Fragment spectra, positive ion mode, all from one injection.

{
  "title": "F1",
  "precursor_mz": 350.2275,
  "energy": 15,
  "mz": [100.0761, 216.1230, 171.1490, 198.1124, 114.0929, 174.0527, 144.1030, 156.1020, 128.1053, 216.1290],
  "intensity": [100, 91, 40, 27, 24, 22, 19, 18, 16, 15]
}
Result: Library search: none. Candidate ion formulas, none certain: C15H32N3O6+ (50% of fragment height). By mass alone: 156.1020 C8H14NO2+, 100.0761 C5H10NO+. The spectrum may be mixed. Retention time: 8.4 min.

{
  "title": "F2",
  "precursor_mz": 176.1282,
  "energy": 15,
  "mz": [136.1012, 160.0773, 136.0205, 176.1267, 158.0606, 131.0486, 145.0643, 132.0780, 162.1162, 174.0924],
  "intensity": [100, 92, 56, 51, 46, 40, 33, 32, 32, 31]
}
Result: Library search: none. No formula scored well. Retention time: 4.9 min.

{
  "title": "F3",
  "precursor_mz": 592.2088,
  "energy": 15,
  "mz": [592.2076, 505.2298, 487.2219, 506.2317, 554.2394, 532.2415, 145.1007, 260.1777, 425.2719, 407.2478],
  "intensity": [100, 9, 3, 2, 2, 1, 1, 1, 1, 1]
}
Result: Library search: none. No formula scored well. Retention time: 4.6 min.

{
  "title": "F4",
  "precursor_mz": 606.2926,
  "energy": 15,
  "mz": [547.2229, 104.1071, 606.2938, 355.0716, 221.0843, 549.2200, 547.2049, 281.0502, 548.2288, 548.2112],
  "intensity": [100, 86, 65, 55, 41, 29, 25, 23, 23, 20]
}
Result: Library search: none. No formula scored well. Precursor loses C3H9N to 547.2229. By mass alone: 104.1071 C5H14NO+. Retention time: 4.6 min.

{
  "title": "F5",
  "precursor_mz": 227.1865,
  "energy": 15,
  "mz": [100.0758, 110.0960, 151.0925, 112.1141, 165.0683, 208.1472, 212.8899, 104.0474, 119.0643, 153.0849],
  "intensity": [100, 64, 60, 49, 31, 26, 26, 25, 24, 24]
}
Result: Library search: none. No formula scored well. By mass alone: 110.0960 C7H12N+, 100.0758 C5H10NO+. Retention time: 6.1 min.

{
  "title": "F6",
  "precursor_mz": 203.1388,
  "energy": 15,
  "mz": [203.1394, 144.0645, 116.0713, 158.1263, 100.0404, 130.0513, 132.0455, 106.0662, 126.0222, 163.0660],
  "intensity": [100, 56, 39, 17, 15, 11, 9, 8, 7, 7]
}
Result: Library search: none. No formula scored well. By mass alone: 116.0713 C5H10NO2+. Retention time: 9.0 min.

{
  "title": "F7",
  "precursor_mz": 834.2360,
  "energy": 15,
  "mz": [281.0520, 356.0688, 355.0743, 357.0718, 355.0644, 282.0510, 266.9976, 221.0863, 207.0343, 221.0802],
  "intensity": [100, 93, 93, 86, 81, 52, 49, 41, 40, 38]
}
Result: Likely siloxane background ion. Retention time: 5.8 min.

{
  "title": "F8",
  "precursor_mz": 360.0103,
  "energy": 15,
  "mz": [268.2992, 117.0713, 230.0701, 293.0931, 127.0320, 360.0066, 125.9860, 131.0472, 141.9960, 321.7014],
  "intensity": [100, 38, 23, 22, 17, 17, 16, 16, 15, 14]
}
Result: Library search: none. No formula scored well. The spectrum may be mixed. Retention time: 7.3 min.

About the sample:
Acquired on: Waters SYNAPT G2-S
